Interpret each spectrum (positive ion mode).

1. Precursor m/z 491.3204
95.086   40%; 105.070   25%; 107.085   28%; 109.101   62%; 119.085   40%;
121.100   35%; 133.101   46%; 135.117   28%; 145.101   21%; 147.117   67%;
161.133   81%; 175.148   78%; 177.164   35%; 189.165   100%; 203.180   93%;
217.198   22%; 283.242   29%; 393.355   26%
By mass alone: 161.133 C12H17+, 145.101 C11H13+, 135.117 C10H15+, 133.101 C10H13+, 109.101 C8H13+, 105.070 C8H9+, 95.086 C7H11+. Tentative formulas, best first: C29H47O4S+ (score 0.29, explains 100%). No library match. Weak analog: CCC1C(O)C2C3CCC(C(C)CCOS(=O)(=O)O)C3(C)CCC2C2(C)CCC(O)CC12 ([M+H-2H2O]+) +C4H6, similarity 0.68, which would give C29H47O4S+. tR 397 s.

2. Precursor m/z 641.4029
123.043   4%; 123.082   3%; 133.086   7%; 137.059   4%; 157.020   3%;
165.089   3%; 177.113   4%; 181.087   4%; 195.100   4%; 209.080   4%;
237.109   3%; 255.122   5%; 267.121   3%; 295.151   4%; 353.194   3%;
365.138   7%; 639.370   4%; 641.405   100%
No formula scored well. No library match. tR 424 s.

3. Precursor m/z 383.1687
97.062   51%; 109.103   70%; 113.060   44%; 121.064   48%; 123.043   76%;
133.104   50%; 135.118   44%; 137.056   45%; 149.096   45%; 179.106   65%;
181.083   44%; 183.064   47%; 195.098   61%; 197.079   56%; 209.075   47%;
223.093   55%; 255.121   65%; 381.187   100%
Ion formula probably C19H27O8+. This scan alone may not settle the call. tR 439 s.
Annotated peaks: 255.121 C13H19O5+ (C6H8O3 lost) | 197.079 C10H13O4+ (C9H14O4 lost) | 183.064 C9H11O4+ | 179.106 C11H15O2+ | 149.096 C10H13O+ | 135.118 C10H15+ | 123.043 C7H7O2+ | 121.064 C8H9O+ | 113.060 C6H9O2+

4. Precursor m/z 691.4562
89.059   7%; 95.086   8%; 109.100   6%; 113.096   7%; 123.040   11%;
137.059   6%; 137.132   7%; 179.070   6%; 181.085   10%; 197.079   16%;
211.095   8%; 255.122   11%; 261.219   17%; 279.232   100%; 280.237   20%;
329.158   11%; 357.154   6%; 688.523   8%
By mass alone: 95.086 C7H11+, 89.059 C4H9O2+. No formula scored well. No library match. tR 441 s.

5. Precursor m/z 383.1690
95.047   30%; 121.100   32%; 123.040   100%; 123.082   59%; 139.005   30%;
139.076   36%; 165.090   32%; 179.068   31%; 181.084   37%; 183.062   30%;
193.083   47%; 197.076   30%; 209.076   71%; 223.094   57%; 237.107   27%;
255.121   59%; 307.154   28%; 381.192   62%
Ion formula probably C19H27O8+. Some main peaks are unassigned, so the spectrum may be mixed. tR 442 s.

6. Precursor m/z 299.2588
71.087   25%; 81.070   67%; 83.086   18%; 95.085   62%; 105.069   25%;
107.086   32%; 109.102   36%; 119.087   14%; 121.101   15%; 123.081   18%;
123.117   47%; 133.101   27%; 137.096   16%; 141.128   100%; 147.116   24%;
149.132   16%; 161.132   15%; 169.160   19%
Tentatively 10-Oxooctadecanoic acid, CCCCCCCCC(=O)CCCCCCCCC(=O)O (C18H34O3, [M+H]+). tR 456 s.
Annotated peaks: 169.160 C11H21O+ (C7H14O2 lost) | 161.132 C12H17+ (C6H18O3 lost) | 149.132 C11H17+ (C7H18O3 lost) | 147.116 C11H15+ (C7H20O3 lost) | 141.128 C9H17O+ (C9H18O2 lost) | 137.096 C9H13O+ (C9H22O2 lost) | 133.101 C10H13+ (C8H22O3 lost) | 123.117 C9H15+ (C9H20O3 lost) | 123.081 C8H11O+ (C10H24O2 lost) | 121.101 C9H13+ (C9H22O3 lost) | 109.102 C8H13+ (C10H22O3 lost) | 107.086 C8H11+ (C10H24O3 lost) | 105.069 C8H9+ (C10H26O3 lost) | 95.085 C7H11+ | 83.086 C6H11+ | 81.070 C6H9+
Structure candidates for C18H34O3 [M+H]+, most likely first: 0.64 10-Oxooctadecanoic acid, CCCCCCCCC(=O)CCCCCCCCC(=O)O | 0.36 other

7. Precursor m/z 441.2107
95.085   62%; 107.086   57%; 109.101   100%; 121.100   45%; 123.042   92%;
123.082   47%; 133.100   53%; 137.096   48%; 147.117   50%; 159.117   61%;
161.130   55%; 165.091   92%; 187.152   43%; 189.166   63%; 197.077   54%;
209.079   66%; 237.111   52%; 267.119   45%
Ion formula probably C20H34NaO9+. This scan alone may not settle the call. tR 469 s.
Annotated peaks: 267.119 C12H20NaO5+ (C8H14O4 lost) | 197.077 C8H14NaO4+ | 189.166 C14H21+ | 165.091 C10H13O2+ | 159.117 C12H15+ | 147.117 C11H15+ | 137.096 C9H13O+ | 123.082 C8H11O+ | 123.042 C5H8NaO2+ | 109.101 C8H13+ | 107.086 C8H11+ | 95.085 C7H11+

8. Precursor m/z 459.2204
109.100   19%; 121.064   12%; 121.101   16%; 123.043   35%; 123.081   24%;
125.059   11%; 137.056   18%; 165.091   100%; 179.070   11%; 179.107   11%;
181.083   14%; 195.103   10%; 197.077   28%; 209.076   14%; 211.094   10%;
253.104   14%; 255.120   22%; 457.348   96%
By mass alone: 121.101 C9H13+. No formula scored well. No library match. tR 472 s.

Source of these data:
Species: Homo sapiens
Mass spectrometer: maXis
Method: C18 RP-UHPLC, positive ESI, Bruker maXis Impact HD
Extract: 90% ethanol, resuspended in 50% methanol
Material: feces (swab extract)
Title: feeding study
Keywords: human, fecal, swab wash test
MassIVE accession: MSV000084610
